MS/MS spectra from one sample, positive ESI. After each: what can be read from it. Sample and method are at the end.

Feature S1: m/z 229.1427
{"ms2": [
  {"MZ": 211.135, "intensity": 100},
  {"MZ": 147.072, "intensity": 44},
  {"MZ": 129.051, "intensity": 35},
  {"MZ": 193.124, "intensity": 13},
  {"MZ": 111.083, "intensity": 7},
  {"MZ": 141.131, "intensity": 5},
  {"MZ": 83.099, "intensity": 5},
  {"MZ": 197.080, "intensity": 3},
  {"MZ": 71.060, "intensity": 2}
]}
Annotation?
Ion formula probably C12H21O4+. A better scan would help confirm this. Estimated probability 0.76. Eluted at 0.1 min.
Assigned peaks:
193.124 C12H17O2+ loss of 2 H2O
211.135 C12H19O3+ loss of H2O

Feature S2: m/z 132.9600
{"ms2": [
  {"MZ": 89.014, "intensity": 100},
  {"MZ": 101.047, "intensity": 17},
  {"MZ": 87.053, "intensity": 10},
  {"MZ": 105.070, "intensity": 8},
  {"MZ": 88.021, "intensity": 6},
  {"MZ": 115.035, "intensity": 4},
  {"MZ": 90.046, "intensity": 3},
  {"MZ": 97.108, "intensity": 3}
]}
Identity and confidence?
Reads as inorganic or metal-containing ion. A better scan would help confirm this. Estimated probability 0.78. Eluted at 0.2 min.

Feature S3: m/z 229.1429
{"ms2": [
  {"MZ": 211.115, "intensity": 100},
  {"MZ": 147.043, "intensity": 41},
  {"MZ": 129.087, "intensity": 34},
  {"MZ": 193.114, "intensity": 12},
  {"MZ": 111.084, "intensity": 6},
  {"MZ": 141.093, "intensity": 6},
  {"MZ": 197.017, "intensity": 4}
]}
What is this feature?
Ion formula probably C12H21O4+. A better scan would help confirm this. Some main peaks are unassigned, so the spectrum may be mixed. Eluted at 0.2 min.

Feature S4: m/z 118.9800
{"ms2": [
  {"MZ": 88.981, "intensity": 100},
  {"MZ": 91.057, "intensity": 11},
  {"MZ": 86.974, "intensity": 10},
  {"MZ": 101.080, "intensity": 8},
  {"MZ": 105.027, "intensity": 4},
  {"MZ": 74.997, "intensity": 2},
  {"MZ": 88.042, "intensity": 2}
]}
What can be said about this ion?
Reads as inorganic or metal-containing ion. A better scan would help confirm this. Estimated probability 0.78. Eluted at 0.2 min.

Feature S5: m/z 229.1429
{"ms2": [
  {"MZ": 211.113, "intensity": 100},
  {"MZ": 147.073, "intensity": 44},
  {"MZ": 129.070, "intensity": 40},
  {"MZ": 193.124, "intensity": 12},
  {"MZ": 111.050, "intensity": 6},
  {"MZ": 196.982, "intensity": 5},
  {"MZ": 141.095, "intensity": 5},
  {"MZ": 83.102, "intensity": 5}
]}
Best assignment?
Ion formula probably C12H21O4+. A better scan would help confirm this. Some main peaks are unassigned, so the spectrum may be mixed. Eluted at 0.2 min.

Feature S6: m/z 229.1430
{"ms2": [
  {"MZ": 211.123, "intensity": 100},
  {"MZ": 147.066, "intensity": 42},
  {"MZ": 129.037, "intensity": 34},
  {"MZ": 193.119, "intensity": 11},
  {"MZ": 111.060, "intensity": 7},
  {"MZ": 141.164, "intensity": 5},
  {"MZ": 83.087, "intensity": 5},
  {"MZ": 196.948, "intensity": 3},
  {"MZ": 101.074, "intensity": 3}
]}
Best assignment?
The ion is C12H21O4+. A better scan would help confirm this. Some main peaks are unassigned, so the spectrum may be mixed. Eluted at 0.2 min.

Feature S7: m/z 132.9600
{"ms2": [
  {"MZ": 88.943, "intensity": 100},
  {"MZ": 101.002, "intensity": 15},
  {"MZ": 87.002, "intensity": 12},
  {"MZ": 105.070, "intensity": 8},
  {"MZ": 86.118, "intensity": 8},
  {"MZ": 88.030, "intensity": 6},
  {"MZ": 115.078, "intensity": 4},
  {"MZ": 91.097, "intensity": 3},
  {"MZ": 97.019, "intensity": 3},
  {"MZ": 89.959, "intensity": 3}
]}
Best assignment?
Reads as inorganic or metal-containing ion. A better scan would help confirm this. Estimated probability 0.78. Eluted at 0.2 min.

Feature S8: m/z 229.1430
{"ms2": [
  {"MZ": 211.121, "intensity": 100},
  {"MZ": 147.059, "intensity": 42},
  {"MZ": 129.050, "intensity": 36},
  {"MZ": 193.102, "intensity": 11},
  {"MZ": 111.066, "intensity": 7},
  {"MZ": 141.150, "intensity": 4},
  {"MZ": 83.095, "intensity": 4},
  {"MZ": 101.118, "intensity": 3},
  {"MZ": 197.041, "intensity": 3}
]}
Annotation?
Ion formula probably C12H21O4+. A better scan would help confirm this. Some main peaks are unassigned, so the spectrum may be mixed. Eluted at 0.2 min.

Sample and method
Sample origin: Homo sapiens
Mass spectrometer: LTQ Orbitrap Velos (Thermo Scientific)
Preparation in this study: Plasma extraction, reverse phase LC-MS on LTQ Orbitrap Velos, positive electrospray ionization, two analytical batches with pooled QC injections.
This injection: material: maternal plasma
Data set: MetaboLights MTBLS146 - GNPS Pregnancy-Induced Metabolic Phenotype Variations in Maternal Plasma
